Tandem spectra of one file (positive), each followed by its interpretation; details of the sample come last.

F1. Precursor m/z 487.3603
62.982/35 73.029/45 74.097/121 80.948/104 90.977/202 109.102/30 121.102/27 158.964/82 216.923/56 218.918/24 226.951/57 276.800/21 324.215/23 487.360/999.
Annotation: The ion is C25H52NaO7+. This ion alone may not settle the call. Observed at 13.4 min.

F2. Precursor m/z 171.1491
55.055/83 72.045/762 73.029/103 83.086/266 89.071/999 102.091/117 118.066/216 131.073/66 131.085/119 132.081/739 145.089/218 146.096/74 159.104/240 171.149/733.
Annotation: Ion C9H19N2O+, likely [M+H]+ of C9H18N2O; structure open. (p = 0.81). Observed at 13.4 min.
Peaks:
  55.055 C4H7+ loss of C5H12N2O
  72.045 C3H6NO+ loss of C6H13N
  83.086 C6H11+ loss of C3H8N2O
  89.071 C3H9N2O+ loss of C6H10
  102.091 C5H12NO+ loss of C4H7N
  171.149 C9H19N2O+ (precursor)
Ranked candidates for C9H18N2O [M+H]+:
  3-Cyclohexyl-1,1-dimethylurea, CN(C)C(=O)NC1CCCCC1, p=0.16
  something else, p=0.84

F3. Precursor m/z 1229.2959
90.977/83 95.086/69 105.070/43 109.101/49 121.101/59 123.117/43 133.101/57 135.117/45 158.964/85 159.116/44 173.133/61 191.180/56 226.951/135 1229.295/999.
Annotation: Low-mass fragments fit 173.133 C13H17+, 135.117 C10H15+, 123.117 C9H15+, 109.101 C8H13+, 105.070 C8H9+, 95.086 C7H11+. Observed at 13.4 min.

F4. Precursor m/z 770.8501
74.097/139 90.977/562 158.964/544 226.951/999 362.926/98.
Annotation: Likely salt cluster ion: C11H11O22Na12+. A better scan would help confirm this. (p = 0.87). Observed at 13.5 min.

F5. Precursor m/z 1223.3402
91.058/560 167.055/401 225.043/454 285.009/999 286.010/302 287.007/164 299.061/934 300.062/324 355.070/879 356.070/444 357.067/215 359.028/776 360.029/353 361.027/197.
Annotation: Reads as siloxane background ion. (p = 0.95). Observed at 13.5 min.

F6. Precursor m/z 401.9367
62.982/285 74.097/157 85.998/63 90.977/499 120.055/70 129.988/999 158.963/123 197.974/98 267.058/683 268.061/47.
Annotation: Reads as inorganic or metal-containing ion. A better scan would help confirm this. (p = 0.78). Observed at 13.5 min.

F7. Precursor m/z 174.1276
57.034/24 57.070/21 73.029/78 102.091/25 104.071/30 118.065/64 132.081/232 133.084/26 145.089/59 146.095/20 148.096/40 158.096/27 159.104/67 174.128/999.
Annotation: Ion C12H16N+, likely [M+H]+ of C12H15N; structure open. A better scan would help confirm this. (p = 0.85). Observed at 13.5 min.
Peaks:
  57.070 C4H9+ loss of C8H7N
  118.065 C8H8N+ loss of C4H8
  132.081 C9H10N+ loss of C3H6
  158.096 C11H12N+ loss of CH4
  159.104 C11H13N+•
  174.128 C12H16N+ (precursor)
Ranked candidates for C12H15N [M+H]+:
  2,2,4-Trimethyl-1,2-dihydroquinoline, CC1=CC(C)(C)Nc2ccccc21, p=0.35
  something else, p=0.65

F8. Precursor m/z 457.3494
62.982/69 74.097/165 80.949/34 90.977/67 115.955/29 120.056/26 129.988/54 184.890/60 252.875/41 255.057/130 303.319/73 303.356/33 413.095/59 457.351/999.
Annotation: Low-mass fragments fit 120.056 C6H6N3+, 74.097 C4H12N+. Observed at 13.5 min.

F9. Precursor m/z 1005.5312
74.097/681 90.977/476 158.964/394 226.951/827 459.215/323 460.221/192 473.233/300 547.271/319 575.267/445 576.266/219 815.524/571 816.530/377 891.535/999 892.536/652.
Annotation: Low-mass fragments fit 74.097 C4H12N+. Observed at 13.5 min.

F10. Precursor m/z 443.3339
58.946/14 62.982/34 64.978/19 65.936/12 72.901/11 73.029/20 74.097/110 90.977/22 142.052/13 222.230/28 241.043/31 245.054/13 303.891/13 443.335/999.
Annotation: The ion is C23H48NaO6+. This ion alone may not settle the call. Observed at 13.5 min.

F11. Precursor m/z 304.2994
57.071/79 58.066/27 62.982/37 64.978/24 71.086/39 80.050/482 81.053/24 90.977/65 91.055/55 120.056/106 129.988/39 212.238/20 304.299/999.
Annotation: [M]+ of C21H38N; a weak lead is Cetylpyridinium, CCCCCCCCCCCCCCCC[n+]1ccccc1 or something close to it. (p = 0.63). Observed at 13.6 min.
Peaks:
  57.071 C4H9+
  58.066 C3H8N+
  71.086 C5H11+
  80.050 C5H6N+
  91.055 C7H7+
  212.238 C14H30N+ loss of C7H8
  304.299 C21H38N+ (precursor)
Ranked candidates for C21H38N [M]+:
  Cetylpyridinium, CCCCCCCCCCCCCCCC[n+]1ccccc1, p=0.63
  something else, p=0.37

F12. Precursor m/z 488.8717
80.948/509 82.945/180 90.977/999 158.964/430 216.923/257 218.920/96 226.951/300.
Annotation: Reads as inorganic or metal-containing ion. (p = 0.80). Observed at 13.6 min.

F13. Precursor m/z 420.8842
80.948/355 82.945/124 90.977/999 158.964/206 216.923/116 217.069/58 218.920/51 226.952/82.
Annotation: Reads as inorganic or metal-containing ion. (p = 0.80). Observed at 13.6 min.

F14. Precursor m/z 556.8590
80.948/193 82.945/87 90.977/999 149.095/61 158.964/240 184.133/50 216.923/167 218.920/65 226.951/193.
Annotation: Reads as inorganic or metal-containing ion. (p = 0.80). Observed at 13.6 min.

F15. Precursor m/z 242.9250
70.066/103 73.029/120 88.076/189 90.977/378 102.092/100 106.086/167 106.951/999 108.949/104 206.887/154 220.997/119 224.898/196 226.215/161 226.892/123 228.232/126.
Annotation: Unknown. Observed at 13.6 min.

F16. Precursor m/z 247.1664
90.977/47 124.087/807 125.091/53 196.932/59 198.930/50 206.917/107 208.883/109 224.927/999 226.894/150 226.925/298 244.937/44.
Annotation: Tentative composition C12H19N6+. This spectrum alone may not be enough to confirm it. Some main peaks are unassigned, so the spectrum may be mixed. Observed at 13.6 min.

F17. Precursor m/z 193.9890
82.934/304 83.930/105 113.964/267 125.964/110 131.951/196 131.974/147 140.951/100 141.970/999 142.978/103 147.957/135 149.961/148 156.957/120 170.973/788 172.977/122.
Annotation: Reads as inorganic or metal-containing ion. (p = 0.80). Observed at 13.6 min.

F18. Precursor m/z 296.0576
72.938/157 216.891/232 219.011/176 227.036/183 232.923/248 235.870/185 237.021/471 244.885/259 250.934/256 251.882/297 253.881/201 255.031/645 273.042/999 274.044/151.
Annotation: Reads as inorganic or metal-containing ion. (p = 0.65). Observed at 13.6 min.

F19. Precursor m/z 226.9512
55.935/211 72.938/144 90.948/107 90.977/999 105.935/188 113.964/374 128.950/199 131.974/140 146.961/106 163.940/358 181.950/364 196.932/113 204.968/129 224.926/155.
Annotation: Reads as inorganic or metal-containing ion. (p = 0.65). Observed at 13.7 min.

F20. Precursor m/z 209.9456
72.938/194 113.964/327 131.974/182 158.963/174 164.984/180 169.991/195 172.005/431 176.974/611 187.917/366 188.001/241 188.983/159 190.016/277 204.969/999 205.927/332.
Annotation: Reads as inorganic or metal-containing ion. (p = 0.80). Observed at 13.7 min.

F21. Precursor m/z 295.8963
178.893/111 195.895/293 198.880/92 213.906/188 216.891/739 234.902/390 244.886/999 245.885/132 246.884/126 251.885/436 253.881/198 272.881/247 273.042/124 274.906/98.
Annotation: Reads as inorganic or metal-containing ion. (p = 0.80). Observed at 13.7 min.

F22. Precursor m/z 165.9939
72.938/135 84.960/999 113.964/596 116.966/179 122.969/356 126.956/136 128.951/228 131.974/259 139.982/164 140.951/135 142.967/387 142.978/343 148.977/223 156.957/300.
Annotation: Reads as inorganic or metal-containing ion. (p = 0.65). Observed at 13.7 min.

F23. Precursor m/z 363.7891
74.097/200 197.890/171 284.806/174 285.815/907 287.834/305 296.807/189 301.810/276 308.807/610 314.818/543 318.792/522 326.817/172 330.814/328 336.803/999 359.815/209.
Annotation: Reads as inorganic or metal-containing ion. (p = 0.80). Observed at 13.7 min.

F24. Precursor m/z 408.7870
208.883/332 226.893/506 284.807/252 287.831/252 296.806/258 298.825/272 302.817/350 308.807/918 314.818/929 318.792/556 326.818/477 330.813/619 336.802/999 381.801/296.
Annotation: Reads as inorganic or metal-containing ion. (p = 0.80). Observed at 13.7 min.

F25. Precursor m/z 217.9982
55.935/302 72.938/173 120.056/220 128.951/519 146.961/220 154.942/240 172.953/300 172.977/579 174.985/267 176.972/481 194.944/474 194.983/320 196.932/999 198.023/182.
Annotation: Reads as inorganic or metal-containing ion. (p = 0.80). Observed at 13.7 min.

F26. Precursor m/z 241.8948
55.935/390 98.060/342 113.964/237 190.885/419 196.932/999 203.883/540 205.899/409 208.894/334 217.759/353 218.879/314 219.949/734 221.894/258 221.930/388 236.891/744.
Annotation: Reads as inorganic or metal-containing ion. (p = 0.80). Observed at 13.8 min.

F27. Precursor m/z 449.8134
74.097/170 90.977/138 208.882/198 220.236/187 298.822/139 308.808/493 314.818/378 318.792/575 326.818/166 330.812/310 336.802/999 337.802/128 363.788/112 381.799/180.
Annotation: Reads as inorganic or metal-containing ion. (p = 0.80). Observed at 13.8 min.

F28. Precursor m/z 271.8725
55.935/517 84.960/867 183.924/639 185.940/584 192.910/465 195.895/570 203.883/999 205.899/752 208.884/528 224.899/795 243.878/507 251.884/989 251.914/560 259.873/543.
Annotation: Reads as inorganic or metal-containing ion. (p = 0.80). Observed at 13.8 min.

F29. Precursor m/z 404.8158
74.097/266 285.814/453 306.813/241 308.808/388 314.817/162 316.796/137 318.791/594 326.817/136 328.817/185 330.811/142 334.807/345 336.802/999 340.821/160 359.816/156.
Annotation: Reads as inorganic or metal-containing ion. (p = 0.65). Observed at 13.8 min.

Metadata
Source given for the study: environmental samples
Instrument: Q Exactive HF
Preparation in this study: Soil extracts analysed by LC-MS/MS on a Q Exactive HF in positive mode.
Material: forest soil
Setting: forest
Method: positive mode LC-MS/MS, Q Exactive HF
Study: Tuebingen Forest Soil Meta-Metabolome
